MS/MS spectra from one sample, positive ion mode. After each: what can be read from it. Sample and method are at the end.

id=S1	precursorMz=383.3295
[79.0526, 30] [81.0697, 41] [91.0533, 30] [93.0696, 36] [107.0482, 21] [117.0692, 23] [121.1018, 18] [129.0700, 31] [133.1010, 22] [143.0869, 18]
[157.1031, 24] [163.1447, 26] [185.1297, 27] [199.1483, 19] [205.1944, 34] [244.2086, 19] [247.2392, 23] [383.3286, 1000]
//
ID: Best ion formula, uncertain: C27H43O+. Retention 14.2 min. Collision energy 15.
Fragment ions: m/z 383.3286 precursor; m/z 247.2392 C18H31+ loss of C9H12O; m/z 205.1944 C15H25+ loss of C12H18O; m/z 199.1483 C15H19+ loss of C12H24O; m/z 185.1297 C14H17+ loss of C13H26O; m/z 133.1010 C10H13+; m/z 129.0700 C10H9+; m/z 121.1018 C9H13+; m/z 117.0692 C9H9+; m/z 107.0482 C7H7O+; m/z 93.0696 C7H9+; m/z 91.0533 C7H7+; m/z 81.0697 C6H9+; m/z 79.0526 C6H7+
Possible structures (probability): 7-dehydrodesmosterol, CC(C)=CCCC(C)C1CCC2C3=CC=C4CC(O)CCC4(C)C3CCC21C as [M+H]+: 0.23; cholest-5-ene-3beta,7alpha,26-triol, CC(CO)CCCC(C)C1CCC2C3C(O)C=C4CC(O)CCC4(C)C3CCC12C as [M+H-2H2O]+: 0.05; something else: 0.72

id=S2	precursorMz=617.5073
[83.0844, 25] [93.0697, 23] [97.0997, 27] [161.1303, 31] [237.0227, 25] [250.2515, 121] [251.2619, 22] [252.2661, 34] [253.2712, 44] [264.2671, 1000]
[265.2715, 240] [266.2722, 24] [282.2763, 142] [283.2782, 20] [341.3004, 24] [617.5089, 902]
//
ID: Candidate ion formulas, none certain: C34H69N2O7+ (68% of fragment height). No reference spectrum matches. Retention 14.3 min. Collision energy 15.

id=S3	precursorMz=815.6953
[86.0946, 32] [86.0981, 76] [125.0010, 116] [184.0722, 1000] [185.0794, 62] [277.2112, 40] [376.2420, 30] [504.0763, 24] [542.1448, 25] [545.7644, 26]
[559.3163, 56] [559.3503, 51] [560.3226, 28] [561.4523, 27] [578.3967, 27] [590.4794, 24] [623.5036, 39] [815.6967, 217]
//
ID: Likely the lipid SM 42:1;O2 (C47H95N2O6P, [M+H]+). The spectrum may be mixed. Retention 14.3 min. Collision energy 15.
Fragment ions: m/z 815.6967 precursor; m/z 184.0722 C5H15NO4P+; m/z 125.0010 C2H6O4P+

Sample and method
Acquired on: Waters SYNAPT G2-S
